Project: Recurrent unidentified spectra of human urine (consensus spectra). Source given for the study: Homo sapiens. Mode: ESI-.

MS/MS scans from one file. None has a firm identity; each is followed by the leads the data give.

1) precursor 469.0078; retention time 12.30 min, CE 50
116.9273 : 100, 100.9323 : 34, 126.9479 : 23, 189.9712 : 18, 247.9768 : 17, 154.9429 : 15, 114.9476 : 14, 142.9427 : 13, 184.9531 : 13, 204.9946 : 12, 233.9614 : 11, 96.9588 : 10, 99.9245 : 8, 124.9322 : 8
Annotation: Likely inorganic or metal-containing ion. A better scan would help confirm this. Estimated probability 0.78.

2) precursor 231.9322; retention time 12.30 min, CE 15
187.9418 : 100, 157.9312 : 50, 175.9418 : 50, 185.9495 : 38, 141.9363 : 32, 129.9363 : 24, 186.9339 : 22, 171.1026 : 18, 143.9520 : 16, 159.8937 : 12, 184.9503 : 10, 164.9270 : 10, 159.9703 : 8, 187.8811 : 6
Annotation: Mass differences fit CO2 to 187.9418, C2H2O3 to 157.9312.

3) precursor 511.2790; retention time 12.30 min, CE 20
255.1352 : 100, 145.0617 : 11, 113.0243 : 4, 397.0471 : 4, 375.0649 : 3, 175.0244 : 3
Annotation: The ion at 255.1352 would be the monomer if this is a proton-bound dimer. Tentative formulas, best first: C24H39N4O8- 0.08.

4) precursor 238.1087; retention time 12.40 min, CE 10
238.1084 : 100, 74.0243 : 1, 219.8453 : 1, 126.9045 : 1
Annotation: Likely formula C12H17NO4 ([M-H]-, ion C12H16NO4-).

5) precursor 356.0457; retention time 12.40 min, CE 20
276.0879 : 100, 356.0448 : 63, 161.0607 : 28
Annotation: Mass differences fit SO3 to 276.0879. Tentative formulas, best first: C14H14NO8S- 0.69. If right, neutral C14H15NO8S, [M-H]-. Under C14H14NO8S-: assigned ions: 276.0879 C14H14NO5-, 161.0607 C10H9O2-.

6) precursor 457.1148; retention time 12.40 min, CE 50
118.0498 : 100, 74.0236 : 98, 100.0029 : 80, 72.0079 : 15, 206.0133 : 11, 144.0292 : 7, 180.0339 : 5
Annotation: Low-mass fragments fit 118.0498 C4H8NO3-, 100.0029 C3H2NO3-, 74.0236 C2H4NO2-, 72.0079 C2H2NO2-. Tentative formulas, best first: C15H25N2O12S- 0.30.

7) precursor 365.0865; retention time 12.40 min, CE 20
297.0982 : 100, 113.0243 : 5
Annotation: Tentative formulas, best first: C17H17O9- 0.28.

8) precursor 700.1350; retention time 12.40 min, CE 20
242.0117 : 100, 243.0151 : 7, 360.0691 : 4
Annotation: Tentative formulas, best first: C32H30NO15S- 0.34.
